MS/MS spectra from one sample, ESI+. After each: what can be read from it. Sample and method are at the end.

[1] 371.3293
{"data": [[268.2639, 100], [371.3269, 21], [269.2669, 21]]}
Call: Ion formula probably C21H43N2O3+. Eluted at 316 s.
Fragment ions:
  268.2639 = C17H34NO+
  371.3269 = precursor

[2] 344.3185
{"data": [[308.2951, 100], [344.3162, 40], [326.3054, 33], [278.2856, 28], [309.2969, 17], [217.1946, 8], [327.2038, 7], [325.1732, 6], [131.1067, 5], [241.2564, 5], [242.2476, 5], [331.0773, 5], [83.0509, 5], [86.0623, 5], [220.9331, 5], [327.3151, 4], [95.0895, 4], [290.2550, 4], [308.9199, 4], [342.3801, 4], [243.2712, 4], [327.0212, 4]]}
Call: Likely formula C20H41NO3 ([M+H]+, ion C20H42NO3+). Eluted at 321 s.
Fragment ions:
  83.0509 = C5H7O+
  131.1067 = C7H15O2+
  242.2476 = C15H32NO+
  243.2712 = C16H35O+
  278.2856 = C19H36N+ loss of CH6O3
  308.2951 = C20H38NO+ loss of 2 H2O
  326.3054 = C20H40NO2+ loss of H2O
  344.3162 = precursor

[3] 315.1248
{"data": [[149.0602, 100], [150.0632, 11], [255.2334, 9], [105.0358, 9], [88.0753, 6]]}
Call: Likely Diethylene glycol dibenzoate, O=C(OCCOCCOC(=O)c1ccccc1)c1ccccc1 (C18H18O5, [M+H]+). A better scan would help confirm this. Eluted at 324 s.
Structure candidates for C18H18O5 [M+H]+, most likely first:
  Diethylene glycol dibenzoate, O=C(OCCOCCOC(=O)c1ccccc1)c1ccccc1 0.83
  other 0.17
Fragment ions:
  149.0602 = C9H9O2+

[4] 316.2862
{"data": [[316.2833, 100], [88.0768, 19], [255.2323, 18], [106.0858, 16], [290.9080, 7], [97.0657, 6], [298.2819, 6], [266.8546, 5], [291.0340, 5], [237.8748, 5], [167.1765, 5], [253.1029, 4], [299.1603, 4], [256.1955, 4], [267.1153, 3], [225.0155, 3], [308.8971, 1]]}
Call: Likely formula C18H37NO3 ([M+H]+, ion C18H38NO3+). Eluted at 327 s.
Structure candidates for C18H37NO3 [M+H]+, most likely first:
  N,N-bis(2-hydroxyethyl)tetradecanamide, CCCCCCCCCCCCCC(=O)N(CCO)CCO 0.29
  other 0.71
Fragment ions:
  88.0768 = C4H10NO+
  97.0657 = C6H9O+
  106.0858 = C4H12NO2+
  255.2323 = C16H31O2+ loss of C2H7NO
  316.2833 = precursor

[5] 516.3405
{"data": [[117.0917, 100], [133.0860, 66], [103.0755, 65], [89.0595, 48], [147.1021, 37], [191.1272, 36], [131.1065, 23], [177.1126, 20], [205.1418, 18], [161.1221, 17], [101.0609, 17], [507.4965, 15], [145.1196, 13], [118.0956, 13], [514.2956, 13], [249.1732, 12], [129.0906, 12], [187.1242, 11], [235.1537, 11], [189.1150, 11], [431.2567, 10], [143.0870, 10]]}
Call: Ion formula probably C23H50NO11+. Eluted at 334 s.
Structure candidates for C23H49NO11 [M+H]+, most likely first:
  COCCOCCOCCOCCOCCOCCOCCOCCOCCOCCOCCN 0.39
  other 0.61
Fragment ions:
  89.0595 = C4H9O2+
  101.0609 = C5H9O2+
  103.0755 = C5H11O2+
  117.0917 = C6H13O2+
  129.0906 = C7H13O2+
  131.1065 = C7H15O2+
  133.0860 = C6H13O3+
  143.0870 = C11H11+
  147.1021 = C7H15O3+
  177.1126 = C8H17O4+
  191.1272 = C9H19O4+
  205.1418 = C10H21O4+
  235.1537 = C11H23O5+

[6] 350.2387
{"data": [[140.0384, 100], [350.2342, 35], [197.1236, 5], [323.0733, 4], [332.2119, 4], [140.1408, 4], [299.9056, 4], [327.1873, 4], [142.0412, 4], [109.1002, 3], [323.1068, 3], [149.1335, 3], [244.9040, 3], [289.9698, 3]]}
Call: Tentatively 2-[methyl(tetradecanoyl)amino]ethanesulfonic acid, CCCCCCCCCCCCCC(=O)N(C)CCS(=O)(=O)O or a related isomer (C17H35NO4S, [M+H]+). Class: Fatty Acyls. A better scan would help confirm this. Eluted at 339 s.
Structure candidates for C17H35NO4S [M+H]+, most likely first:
  2-[methyl(tetradecanoyl)amino]ethanesulfonic acid, CCCCCCCCCCCCCC(=O)N(C)CCS(=O)(=O)O 0.68
  other 0.32
Fragment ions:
  140.0384 = C3H10NO3S+
  350.2342 = precursor

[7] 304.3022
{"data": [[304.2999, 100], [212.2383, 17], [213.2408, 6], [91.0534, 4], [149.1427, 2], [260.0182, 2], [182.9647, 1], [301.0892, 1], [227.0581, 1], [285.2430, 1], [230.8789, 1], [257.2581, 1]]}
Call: Ion formula C21H38N+; adduct and structure open. Class: Benzene and substituted derivatives. A better scan would help confirm this. Eluted at 341 s.
Fragment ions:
  91.0534 = C7H7+
  212.2383 = C14H30N+ loss of C7H8
  304.2999 = precursor

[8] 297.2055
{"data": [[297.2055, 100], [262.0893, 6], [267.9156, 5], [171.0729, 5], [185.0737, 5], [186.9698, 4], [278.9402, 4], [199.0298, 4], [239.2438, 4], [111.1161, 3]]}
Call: Ion formula C15H30NaO4+; adduct and structure open. This ion alone may not settle the call. Eluted at 348 s.

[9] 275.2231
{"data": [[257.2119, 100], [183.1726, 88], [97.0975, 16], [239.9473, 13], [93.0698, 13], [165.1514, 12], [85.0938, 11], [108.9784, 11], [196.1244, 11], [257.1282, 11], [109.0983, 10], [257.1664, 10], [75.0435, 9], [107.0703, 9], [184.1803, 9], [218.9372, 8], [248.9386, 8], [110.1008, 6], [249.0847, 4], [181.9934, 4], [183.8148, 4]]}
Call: Tentatively the lipid MG 12:0 (C15H30O4, [M+H]+). A better scan would help confirm this. Eluted at 349 s.
Fragment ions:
  75.0435 = C3H7O2+
  93.0698 = C7H9+
  107.0703 = C4H11O3+
  183.1726 = C12H23O+ loss of C3H8O3
  257.2119 = C15H29O3+ loss of H2O

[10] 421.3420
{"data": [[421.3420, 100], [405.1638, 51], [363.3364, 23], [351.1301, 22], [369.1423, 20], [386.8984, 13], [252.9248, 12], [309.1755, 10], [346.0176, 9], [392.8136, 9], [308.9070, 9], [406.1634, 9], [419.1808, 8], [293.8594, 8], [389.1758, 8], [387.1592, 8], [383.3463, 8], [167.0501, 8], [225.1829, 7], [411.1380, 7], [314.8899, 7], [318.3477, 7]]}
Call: Ion formula probably C23H46N2NaO3+. This ion alone may not settle the call. Much of the strong signal is not assigned to this ion. Eluted at 350 s.

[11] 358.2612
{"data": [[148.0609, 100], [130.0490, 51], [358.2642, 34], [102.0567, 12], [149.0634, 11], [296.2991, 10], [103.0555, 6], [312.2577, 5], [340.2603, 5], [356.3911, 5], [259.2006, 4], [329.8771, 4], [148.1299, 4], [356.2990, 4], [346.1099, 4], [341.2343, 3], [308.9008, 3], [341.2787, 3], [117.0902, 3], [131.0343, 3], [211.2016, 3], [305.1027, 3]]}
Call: Tentatively 2-(tetradecanoylamino)pentanedioic acid, CCCCCCCCCCCCCC(=O)NC(CCC(=O)O)C(=O)O or a related isomer (C19H35NO5, [M+H]+). Class: Carboxylic acids and derivatives. A better scan would help confirm this. Eluted at 351 s.
Structure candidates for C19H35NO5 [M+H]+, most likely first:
  2-(tetradecanoylamino)pentanedioic acid, CCCCCCCCCCCCCC(=O)NC(CCC(=O)O)C(=O)O 0.35
  4-amino-5-oxo-5-tetradecanoyloxypentanoic acid, CCCCCCCCCCCCCC(=O)OC(=O)C(N)CCC(=O)O 0.03
  other 0.62
Fragment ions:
  102.0567 = C4H8NO2+
  103.0555 = C8H7+
  130.0490 = C5H8NO3+
  148.0609 = C5H10NO4+

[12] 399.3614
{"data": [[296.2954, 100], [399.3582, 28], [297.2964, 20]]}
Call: Likely pendecamaine, CCCCCCCCCCCCCCCC(=O)NCCC[N+](C)(C)CC(=O)[O-] or a close isomer (C23H46N2O3, [M+H]+). Eluted at 352 s.
Structure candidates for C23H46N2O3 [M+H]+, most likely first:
  pendecamaine, CCCCCCCCCCCCCCCC(=O)NCCC[N+](C)(C)CC(=O)[O-] 0.80
  other 0.20
Fragment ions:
  296.2954 = C19H38NO+
  399.3582 = precursor

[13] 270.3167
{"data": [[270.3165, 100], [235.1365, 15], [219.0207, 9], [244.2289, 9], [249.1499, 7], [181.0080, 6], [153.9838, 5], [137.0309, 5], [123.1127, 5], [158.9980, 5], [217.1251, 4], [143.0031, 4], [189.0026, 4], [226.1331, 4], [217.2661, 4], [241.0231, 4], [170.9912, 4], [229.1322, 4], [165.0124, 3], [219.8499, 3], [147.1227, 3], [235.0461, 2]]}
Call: Ion formula probably C18H40N+. A better scan would help confirm this. Eluted at 353 s.

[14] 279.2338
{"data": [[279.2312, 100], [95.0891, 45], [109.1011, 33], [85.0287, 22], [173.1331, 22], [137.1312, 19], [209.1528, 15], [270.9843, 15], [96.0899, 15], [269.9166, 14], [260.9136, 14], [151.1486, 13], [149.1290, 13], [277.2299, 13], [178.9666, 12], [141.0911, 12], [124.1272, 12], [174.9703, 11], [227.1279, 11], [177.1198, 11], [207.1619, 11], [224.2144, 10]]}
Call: Ion formula probably C18H31O2+. A better scan would help confirm this. Eluted at 354 s.

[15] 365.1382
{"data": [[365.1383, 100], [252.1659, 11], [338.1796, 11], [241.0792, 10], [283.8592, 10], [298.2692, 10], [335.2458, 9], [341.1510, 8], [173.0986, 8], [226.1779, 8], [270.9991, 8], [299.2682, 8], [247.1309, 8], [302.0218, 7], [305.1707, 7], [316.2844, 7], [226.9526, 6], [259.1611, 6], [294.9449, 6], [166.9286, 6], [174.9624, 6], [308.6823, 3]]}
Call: Ion formula C20H22NaO5+; adduct and structure open. This ion alone may not settle the call. Eluted at 356 s.

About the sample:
Sample origin: Homo sapiens
Acquired on: maXis
Preparation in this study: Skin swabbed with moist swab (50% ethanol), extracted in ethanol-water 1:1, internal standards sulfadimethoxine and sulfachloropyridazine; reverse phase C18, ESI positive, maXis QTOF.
Material: facial skin swab
Method: C18 reverse phase, ESI positive, maXis
Clinical group: healthy
Extract: ethanol-water 1:1
Data set: Shiseido skin samples
Tags: skin, beauty products
